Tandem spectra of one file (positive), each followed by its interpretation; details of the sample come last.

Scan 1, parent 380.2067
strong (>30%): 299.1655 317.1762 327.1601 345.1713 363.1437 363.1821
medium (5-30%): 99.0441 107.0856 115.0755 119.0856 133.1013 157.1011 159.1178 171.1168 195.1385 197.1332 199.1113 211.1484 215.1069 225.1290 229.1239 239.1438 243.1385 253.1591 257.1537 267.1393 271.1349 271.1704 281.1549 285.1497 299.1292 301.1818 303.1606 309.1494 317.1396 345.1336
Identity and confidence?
C20H30NO6+; most likely C20H26O6 as [M+NH4]+. No structure assigned. Retention time: 6.8 min.

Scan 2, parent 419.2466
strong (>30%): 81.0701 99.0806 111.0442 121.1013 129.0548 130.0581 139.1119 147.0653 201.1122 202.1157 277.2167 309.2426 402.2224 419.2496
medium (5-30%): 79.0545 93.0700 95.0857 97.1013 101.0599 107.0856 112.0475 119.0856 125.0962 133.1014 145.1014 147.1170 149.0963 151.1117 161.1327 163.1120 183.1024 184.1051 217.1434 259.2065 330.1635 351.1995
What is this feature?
C20H36NO8+; most likely C20H32O8 as [M+NH4]+. No structure assigned. The selected precursor is its M+1 isotope peak. Estimated probability 0.87. Retention time: 6.8 min.

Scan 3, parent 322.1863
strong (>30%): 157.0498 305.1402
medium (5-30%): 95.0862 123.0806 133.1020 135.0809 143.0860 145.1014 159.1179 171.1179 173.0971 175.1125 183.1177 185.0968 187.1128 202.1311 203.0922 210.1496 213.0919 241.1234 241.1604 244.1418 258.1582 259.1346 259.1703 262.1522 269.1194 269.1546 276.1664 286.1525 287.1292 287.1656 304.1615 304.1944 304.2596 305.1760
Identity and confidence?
Tentative composition C14H28NO7+. Retention time: 7.0 min.

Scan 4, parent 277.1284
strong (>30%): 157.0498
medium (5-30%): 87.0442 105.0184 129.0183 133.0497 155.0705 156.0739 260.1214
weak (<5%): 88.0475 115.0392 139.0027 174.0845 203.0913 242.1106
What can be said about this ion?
[M+H]+ of C12H20O7; best candidate, uncertain: Triethyl citrate, CCOC(=O)CC(O)(CC(=O)OCC)C(=O)OCC. This scan alone may not settle the call. Estimated probability 0.58. Retention time: 7.0 min.
Assigned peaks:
  m/z 157.0498 C7H9O4+
  m/z 155.0705 C8H11O3+
  m/z 133.0497 C5H9O4+
  m/z 129.0183 C5H5O4+
  m/z 105.0184 C3H5O4+
  m/z 87.0442 C4H7O2+
Chance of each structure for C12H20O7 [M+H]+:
  Triethyl citrate, CCOC(=O)CC(O)(CC(=O)OCC)C(=O)OCC: 58%
  none of these: 42%

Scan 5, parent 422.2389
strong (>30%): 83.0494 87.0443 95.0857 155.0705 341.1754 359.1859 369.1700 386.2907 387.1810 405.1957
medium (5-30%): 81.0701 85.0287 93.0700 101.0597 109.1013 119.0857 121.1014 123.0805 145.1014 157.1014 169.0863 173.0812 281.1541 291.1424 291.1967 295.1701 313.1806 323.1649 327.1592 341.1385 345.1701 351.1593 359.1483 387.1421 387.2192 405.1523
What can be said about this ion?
The ion is C19H36NO9+. This scan alone may not settle the call. Some main peaks are unassigned, so the spectrum may be mixed. Retention time: 7.0 min.

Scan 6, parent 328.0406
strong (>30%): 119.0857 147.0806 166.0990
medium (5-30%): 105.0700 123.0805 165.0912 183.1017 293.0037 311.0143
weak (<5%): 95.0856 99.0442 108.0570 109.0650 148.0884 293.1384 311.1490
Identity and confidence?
Low-mass fragments fit 123.0805 C8H11O+, 119.0857 C9H11+, 105.0700 C8H9+. Ranked ion formulas (unconfirmed): C14H15ClNO4S+ (score 0.36, explains 93%). Retention time: 7.0 min.

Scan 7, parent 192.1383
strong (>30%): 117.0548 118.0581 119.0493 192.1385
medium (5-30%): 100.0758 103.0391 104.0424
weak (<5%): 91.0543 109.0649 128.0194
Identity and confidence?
The ion is C12H18NO+. Retention time: 7.1 min.

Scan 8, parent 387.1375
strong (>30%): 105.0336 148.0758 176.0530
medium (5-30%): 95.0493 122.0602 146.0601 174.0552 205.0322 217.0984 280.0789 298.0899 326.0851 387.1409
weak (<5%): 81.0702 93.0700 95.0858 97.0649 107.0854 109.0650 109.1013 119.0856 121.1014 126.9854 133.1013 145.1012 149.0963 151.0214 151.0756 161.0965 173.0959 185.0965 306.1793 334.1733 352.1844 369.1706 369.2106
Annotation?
C20H23N2O4S+; most likely C20H22N2O4S as [M+H]+. No structure assigned. Estimated probability 0.87. Retention time: 7.1 min.
Assigned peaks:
  m/z 387.1409 C20H23N2O4S+ precursor
  m/z 326.0851 C18H16NO3S+
  m/z 298.0899 C17H16NO2S+
  m/z 280.0789 C17H14NOS+
  m/z 205.0322 C11H9O2S+
  m/z 176.0530 C10H10NS+
  m/z 174.0552 C10H8NO2+
  m/z 151.0214 C8H7OS+
  m/z 148.0758 C9H10NO+
  m/z 146.0601 C9H8NO+
  m/z 122.0602 C7H8NO+
  m/z 105.0336 C7H5O+
  m/z 95.0858 C7H11+
  m/z 95.0493 C6H7O+
  m/z 93.0700 C7H9+

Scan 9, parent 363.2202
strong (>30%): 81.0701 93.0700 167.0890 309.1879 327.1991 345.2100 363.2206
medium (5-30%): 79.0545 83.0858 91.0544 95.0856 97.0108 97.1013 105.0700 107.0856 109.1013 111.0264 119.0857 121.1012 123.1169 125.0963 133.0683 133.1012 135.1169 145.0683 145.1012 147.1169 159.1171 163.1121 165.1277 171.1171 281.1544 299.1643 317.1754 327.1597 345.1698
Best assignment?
Tentative composition C18H35O5S+. Estimated probability 0.59. Retention time: 7.1 min.
Assigned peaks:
  m/z 363.2206 C18H35O5S+ precursor
  m/z 345.2100 C18H33O4S+
  m/z 327.1991 C18H31O3S+
  m/z 309.1879 C18H29O2S+
  m/z 171.1171 C13H15+
  m/z 167.0890 C10H15S+
  m/z 165.1277 C11H17O+
  m/z 163.1121 C11H15O+
  m/z 159.1171 C12H15+
  m/z 147.1169 C11H15+
  m/z 145.1012 C11H13+
  m/z 145.0683 C7H13OS+
  m/z 135.1169 C10H15+
  m/z 133.1012 C10H13+
  m/z 133.0683 C6H13OS+
  m/z 125.0963 C8H13O+
  m/z 123.1169 C9H15+
  m/z 121.1012 C9H13+
  m/z 119.0857 C9H11+
  m/z 111.0264 C6H7S+
  m/z 109.1013 C8H13+
  m/z 107.0856 C8H11+
  m/z 105.0700 C8H9+
  m/z 97.1013 C7H13+
  m/z 97.0108 C5H5S+
  m/z 95.0856 C7H11+
  m/z 93.0700 C7H9+
  m/z 91.0544 C7H7+
  m/z 83.0858 C6H11+
  m/z 81.0701 C6H9+
  m/z 79.0545 C6H7+

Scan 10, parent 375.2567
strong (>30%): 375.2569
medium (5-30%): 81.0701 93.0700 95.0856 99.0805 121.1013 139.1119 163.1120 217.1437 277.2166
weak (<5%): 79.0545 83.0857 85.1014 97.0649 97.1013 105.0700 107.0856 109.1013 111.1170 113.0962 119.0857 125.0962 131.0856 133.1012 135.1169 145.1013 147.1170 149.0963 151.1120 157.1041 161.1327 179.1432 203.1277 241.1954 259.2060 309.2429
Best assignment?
Ranked ion formulas (unconfirmed): C20H39O4S+ (score 0.53, explains 100%). If right, neutral C20H38O4S, [M+H]+. Under C20H39O4S+: fragments: 309.2429 C19H33O3+, 277.2166 C18H29O2+, 259.2060 C18H27O+, 241.1954 C18H25+, 217.1437 C11H21O4+, 203.1277 C10H19O4+, 179.1432 C12H19O+, 163.1120 C11H15O+, 161.1327 C12H17+, 157.1041 C9H17S+, 151.1120 C10H15O+, 149.0963 C10H13O+, 147.1170 C11H15+, 145.1013 C11H13+, 139.1119 C9H15O+, 135.1169 C10H15+, 133.1012 C10H13+, 131.0856 C10H11+, 125.0962 C8H13O+, 121.1013 C9H13+, 119.0857 C9H11+, 113.0962 C7H13O+, 111.1170 C8H15+, 109.1013 C8H13+, 107.0856 C8H11+, 105.0700 C8H9+, 99.0805 C6H11O+, 97.1013 C7H13+, 97.0649 C6H9O+, 95.0856 C7H11+, 93.0700 C7H9+, 85.1014 C6H13+, 83.0857 C6H11+, 81.0701 C6H9+, 79.0545 C6H7+. Retention time: 7.2 min.

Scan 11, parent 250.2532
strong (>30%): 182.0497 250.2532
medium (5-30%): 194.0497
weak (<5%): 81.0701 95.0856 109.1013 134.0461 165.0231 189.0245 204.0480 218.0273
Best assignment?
Tentative composition C17H32N+. This scan alone may not settle the call. Retention time: 7.2 min.

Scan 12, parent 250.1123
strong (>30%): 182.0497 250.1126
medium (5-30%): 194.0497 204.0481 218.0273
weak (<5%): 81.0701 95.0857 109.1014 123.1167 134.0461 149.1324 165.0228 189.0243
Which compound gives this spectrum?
[M+H]+ of C11H15N5S; best candidate, uncertain: N-(3-methylbut-2-enyl)-2-methylsulfanyl-7H-purin-6-amine, CSc1nc(NCC=C(C)C)c2[nH]cnc2n1. Estimated probability 0.59. Retention time: 7.2 min.
Assigned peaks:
  m/z 250.1126 C11H16N5S+ precursor
  m/z 194.0497 C7H8N5S+
  m/z 182.0497 C6H8N5S+
Chance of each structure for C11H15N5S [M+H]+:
  N-(3-methylbut-2-enyl)-2-methylsulfanyl-7H-purin-6-amine, CSc1nc(NCC=C(C)C)c2[nH]cnc2n1: 59%
  none of these: 41%

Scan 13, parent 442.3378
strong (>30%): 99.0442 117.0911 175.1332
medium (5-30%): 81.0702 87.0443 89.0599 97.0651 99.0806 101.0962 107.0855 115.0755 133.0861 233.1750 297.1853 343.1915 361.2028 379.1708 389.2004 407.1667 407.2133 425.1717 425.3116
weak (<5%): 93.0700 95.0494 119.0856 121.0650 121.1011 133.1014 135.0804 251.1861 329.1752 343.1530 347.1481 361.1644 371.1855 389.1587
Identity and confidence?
Tentatively PPG (7), CC(O)COC(C)COC(C)COC(C)COC(C)COC(C)COC(C)CO or a related isomer (C21H44O8, [M+NH4]+). Estimated probability 0.55. Retention time: 7.3 min.
Assigned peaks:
  m/z 425.3116 C21H45O8+
  m/z 251.1861 C12H27O5+
  m/z 233.1750 C12H25O4+
  m/z 175.1332 C9H19O3+
  m/z 135.0804 C9H11O+
  m/z 133.1014 C10H13+
  m/z 133.0861 C6H13O3+
  m/z 121.1011 C9H13+
  m/z 121.0650 C8H9O+
  m/z 117.0911 C6H13O2+
  m/z 115.0755 C6H11O2+
  m/z 107.0855 C8H11+
  m/z 101.0962 C6H13O+
  m/z 99.0806 C6H11O+
  m/z 99.0442 C5H7O2+
  m/z 97.0651 C6H9O+
  m/z 89.0599 C4H9O2+
  m/z 87.0443 C4H7O2+
  m/z 81.0702 C6H9+

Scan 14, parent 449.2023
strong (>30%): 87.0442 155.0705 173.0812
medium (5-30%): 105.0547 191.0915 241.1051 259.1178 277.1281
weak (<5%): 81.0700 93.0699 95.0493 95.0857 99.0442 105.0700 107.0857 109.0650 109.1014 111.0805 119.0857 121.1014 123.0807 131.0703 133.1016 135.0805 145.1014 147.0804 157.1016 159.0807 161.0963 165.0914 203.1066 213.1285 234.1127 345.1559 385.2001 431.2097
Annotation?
Tentatively CC(O)CC(=O)OC(C)CC(=O)OC(C)CC(=O)OC(C)CC(=O)OC(C)CC(=O)O or a related isomer (C20H32O11, [M+H]+). Likely class: Carboxylic acids and derivatives. Estimated probability 0.51. Retention time: 7.3 min.
Assigned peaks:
  m/z 277.1281 C12H21O7+
  m/z 259.1178 C12H19O6+
  m/z 191.0915 C8H15O5+
  m/z 173.0812 C8H13O4+
  m/z 155.0705 C8H11O3+
  m/z 105.0547 C4H9O3+
  m/z 99.0442 C5H7O2+
  m/z 87.0442 C4H7O2+
Chance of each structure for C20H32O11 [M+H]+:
  CC(O)CC(=O)OC(C)CC(=O)OC(C)CC(=O)OC(C)CC(=O)OC(C)CC(=O)O: 31%
  none of these: 69%

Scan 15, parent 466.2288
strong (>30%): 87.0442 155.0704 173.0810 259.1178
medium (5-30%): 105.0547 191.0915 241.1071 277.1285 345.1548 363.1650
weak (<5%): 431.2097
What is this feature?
Likely CC(O)CC(=O)OC(C)CC(=O)OC(C)CC(=O)OC(C)CC(=O)OC(C)CC(=O)O (C20H32O11, [M+NH4]+). Likely class: Carboxylic acids and derivatives. Estimated probability 0.74. Retention time: 7.4 min.
Assigned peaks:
  m/z 363.1650 C16H27O9+
  m/z 345.1548 C16H25O8+
  m/z 277.1285 C12H21O7+
  m/z 259.1178 C12H19O6+
  m/z 241.1071 C12H17O5+
  m/z 191.0915 C8H15O5+
  m/z 173.0810 C8H13O4+
  m/z 155.0704 C8H11O3+
  m/z 105.0547 C4H9O3+
  m/z 87.0442 C4H7O2+
Chance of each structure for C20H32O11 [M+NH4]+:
  CC(O)CC(=O)OC(C)CC(=O)OC(C)CC(=O)OC(C)CC(=O)OC(C)CC(=O)O: 74%
  none of these: 26%

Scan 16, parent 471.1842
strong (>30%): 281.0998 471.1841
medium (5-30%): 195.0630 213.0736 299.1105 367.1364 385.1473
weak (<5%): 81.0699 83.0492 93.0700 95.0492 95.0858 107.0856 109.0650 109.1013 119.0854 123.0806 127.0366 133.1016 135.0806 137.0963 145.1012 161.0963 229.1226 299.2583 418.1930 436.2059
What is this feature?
Likely CC(O)CC(=O)OC(C)CC(=O)OC(C)CC(=O)OC(C)CC(=O)OC(C)CC(=O)O (C20H32O11, [M+Na]+). Likely class: Carboxylic acids and derivatives. Estimated probability 0.77. Retention time: 7.4 min.
Assigned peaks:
  m/z 471.1841 C20H32NaO11+ precursor
  m/z 385.1473 C16H26NaO9+
  m/z 367.1364 C16H24NaO8+
  m/z 299.1105 C12H20NaO7+
  m/z 281.0998 C12H18NaO6+
  m/z 213.0736 C8H14NaO5+
  m/z 195.0630 C8H12NaO4+
Chance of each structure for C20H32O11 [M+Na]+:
  CC(O)CC(=O)OC(C)CC(=O)OC(C)CC(=O)OC(C)CC(=O)OC(C)CC(=O)O: 77%
  none of these: 23%

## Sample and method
Source given for the study: environmental samples
Acquired on: Q Exactive
Study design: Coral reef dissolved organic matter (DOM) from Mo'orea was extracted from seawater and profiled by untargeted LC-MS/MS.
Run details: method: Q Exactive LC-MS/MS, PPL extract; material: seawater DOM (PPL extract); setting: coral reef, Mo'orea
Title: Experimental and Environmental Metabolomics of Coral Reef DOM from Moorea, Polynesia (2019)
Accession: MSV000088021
